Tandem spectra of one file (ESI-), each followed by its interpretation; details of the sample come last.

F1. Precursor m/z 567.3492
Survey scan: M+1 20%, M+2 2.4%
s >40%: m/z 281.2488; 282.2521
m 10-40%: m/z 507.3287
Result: Composition C27H53NO9P-; not identified further. What was isolated is the M+1 isotope of that ion. Observed at 4.0 min. Collision energy 30.

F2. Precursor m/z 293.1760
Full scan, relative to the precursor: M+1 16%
s >40%: m/z 220.1470; 221.1547; 236.1055
w <10%: m/z 192.1154
Result: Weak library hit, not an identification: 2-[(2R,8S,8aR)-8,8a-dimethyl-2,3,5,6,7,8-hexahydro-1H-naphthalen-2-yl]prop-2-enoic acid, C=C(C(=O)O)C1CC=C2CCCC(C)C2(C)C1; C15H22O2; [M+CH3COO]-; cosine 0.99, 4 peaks. Tentative formulas, best first: C17H25O4- (100% of fragment height). Observed at 4.1 min. Collision energy 30.

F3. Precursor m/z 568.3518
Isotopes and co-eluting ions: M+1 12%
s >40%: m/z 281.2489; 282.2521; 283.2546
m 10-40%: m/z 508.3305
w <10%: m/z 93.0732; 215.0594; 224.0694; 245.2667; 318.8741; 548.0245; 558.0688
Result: Ion formula probably C27H53NO9P-. What was isolated is the M+2 isotope of that ion. Estimated probability 0.54. Observed at 4.1 min. Collision energy 30.

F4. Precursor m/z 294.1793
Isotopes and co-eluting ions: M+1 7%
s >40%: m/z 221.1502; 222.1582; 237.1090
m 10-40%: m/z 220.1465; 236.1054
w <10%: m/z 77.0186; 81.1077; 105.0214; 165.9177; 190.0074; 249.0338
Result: Composition C17H25O4-; not identified further. What was isolated is the M+1 isotope of that ion. Observed at 4.1 min. Collision energy 30.

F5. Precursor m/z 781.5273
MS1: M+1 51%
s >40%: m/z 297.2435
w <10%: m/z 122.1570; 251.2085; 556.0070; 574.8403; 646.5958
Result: Ion formula probably C40H78O12P-. Observed at 4.1 min. Collision energy 30.
Annotated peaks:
297.2435 C18H33O3-

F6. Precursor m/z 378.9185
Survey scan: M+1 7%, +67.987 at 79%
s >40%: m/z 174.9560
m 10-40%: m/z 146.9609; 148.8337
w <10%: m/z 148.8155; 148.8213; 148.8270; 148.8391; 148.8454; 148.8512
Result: Reads as inorganic or metal-containing ion. Estimated probability 0.80. Observed at 4.1 min. Collision energy 30.

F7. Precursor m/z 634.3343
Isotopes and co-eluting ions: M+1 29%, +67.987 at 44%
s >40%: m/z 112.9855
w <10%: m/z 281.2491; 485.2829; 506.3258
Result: Ion formula probably C28H54NNaO11P-. Another ion of the same compound would help confirm this. Estimated probability 0.75. Observed at 4.1 min. Collision energy 30.
Annotated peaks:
112.9855 C2H2NaO4-
281.2491 C18H33O2-

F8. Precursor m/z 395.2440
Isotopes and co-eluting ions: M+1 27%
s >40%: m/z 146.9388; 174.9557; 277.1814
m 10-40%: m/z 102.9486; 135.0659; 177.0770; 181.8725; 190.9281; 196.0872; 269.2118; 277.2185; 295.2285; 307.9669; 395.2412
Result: Ion formula probably C22H35O6-. A better scan would help confirm this. Much of the strong signal is not assigned to this ion. Observed at 4.1 min. Collision energy 30.

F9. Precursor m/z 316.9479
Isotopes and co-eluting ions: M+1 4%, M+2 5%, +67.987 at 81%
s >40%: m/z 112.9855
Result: Reads as inorganic or metal-containing ion. Estimated probability 0.65. Observed at 4.1 min. Collision energy 30.

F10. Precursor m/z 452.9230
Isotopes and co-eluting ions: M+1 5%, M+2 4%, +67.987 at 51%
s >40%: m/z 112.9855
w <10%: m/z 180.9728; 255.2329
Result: Reads as inorganic or metal-containing ion. Estimated probability 0.65. Observed at 4.1 min. Collision energy 30.

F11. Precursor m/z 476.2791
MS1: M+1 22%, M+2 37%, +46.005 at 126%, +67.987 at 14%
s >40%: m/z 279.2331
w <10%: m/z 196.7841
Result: Probably LPE 18:2, C23H44NO7P, as [M-H]-. Estimated probability 0.81. Observed at 4.1 min. Collision energy 30.
Annotated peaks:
279.2331 C18H31O2-

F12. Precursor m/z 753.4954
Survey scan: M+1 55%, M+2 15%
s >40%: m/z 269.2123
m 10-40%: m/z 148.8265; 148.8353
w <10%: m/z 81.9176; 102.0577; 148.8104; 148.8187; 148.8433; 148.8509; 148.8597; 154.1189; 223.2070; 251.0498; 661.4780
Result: Tentative formulas, best first: C38H74O12P- (38% of fragment height). Observed at 4.1 min. Collision energy 30.

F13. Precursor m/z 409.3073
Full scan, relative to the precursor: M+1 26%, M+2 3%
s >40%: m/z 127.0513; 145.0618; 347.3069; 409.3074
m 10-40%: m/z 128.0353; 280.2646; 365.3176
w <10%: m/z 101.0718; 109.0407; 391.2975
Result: A weak lead: FA 18:1 amide of glutamine, C23H42N2O4, [M-H]-. Estimated probability 0.61. Observed at 4.1 min. Collision energy 30.
Annotated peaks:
109.0407 C5H5N2O-
127.0513 C5H7N2O2-
128.0353 C5H6NO3-
145.0618 C5H9N2O3-
280.2646 C18H34NO-
347.3069 C22H39N2O- (CH2O3 lost)
365.3176 C22H41N2O2- (CO2 lost)
391.2975 C23H39N2O3- (H2O lost)
409.3074 C23H41N2O4- (precursor)

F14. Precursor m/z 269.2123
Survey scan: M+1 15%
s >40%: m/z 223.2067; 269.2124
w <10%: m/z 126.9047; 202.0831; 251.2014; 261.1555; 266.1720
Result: Composition C16H29O3-; not identified further. A better scan would help confirm this. Estimated probability 0.94. Observed at 4.1 min. Collision energy 30.
Annotated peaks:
223.2067 C15H27O- (CH2O2 lost)
251.2014 C16H27O2- (H2O lost)
269.2124 C16H29O3- (precursor)

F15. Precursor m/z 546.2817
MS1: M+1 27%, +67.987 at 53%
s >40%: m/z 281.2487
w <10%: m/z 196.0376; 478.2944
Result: Probably LPE 18:1, C23H46NO7P, as [M-H+HCOONa]-. Another ion of the same compound would help confirm this. Estimated probability 0.86. Observed at 4.1 min. Collision energy 30.
Annotated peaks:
281.2487 C18H33O2-

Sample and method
Organism: Helicoverpa armigera
Instrument: Thermo Fusion Tribrid Orbitrap
This injection: material: whole larvae; treatment: artificial diet with rCanPI-7 protease inhibitor; medium: artificial diet; method: negative mode; time: late response (48 h); chromatography: Reversed phase; ACQUITY UPLC HSS T3 (100 x 2.1mm,1.8um)
Title: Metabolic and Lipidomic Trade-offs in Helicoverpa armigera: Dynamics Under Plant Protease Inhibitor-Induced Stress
